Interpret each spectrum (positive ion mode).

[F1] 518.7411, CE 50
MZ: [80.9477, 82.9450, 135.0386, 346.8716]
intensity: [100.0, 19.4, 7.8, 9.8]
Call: Likely inorganic or metal-containing ion. Elutes at 503 s.

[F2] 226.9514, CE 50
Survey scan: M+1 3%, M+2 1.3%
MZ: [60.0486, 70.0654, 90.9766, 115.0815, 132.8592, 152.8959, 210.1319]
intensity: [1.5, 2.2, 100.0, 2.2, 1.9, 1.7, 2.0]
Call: Likely inorganic or metal-containing ion. Elutes at 504 s.

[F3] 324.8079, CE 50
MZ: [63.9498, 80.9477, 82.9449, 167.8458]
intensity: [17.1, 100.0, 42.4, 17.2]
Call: Likely inorganic or metal-containing ion. Elutes at 503 s.

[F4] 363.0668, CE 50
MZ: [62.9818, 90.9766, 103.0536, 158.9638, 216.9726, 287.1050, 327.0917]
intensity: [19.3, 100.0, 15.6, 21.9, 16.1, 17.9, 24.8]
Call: Likely inorganic or metal-containing ion. The spectrum may be mixed. Elutes at 503 s.

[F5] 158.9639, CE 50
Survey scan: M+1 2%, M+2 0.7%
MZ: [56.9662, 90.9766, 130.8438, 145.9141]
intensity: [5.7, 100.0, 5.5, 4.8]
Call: Likely inorganic or metal-containing ion. Elutes at 504 s.

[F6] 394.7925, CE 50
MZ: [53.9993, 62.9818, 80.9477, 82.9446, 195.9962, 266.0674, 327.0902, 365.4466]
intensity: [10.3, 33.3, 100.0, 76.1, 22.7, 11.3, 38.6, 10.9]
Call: Likely inorganic or metal-containing ion. Elutes at 503 s.

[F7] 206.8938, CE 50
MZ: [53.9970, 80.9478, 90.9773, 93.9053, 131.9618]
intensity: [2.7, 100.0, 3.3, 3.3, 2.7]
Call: Likely inorganic or metal-containing ion. Elutes at 504 s.

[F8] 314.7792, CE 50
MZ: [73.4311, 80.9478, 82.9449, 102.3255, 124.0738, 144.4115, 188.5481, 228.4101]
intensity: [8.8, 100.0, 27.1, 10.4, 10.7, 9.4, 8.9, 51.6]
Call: Likely inorganic or metal-containing ion. A better scan would help confirm this. Elutes at 504 s.

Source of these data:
Organism or sample type: Escherichia coli
Acquired on: Thermo Orbitrap Exploris 240
Strain: clinical isolate
Time: 4 h
Material: culture supernatant
Dose: 4x MIC
Data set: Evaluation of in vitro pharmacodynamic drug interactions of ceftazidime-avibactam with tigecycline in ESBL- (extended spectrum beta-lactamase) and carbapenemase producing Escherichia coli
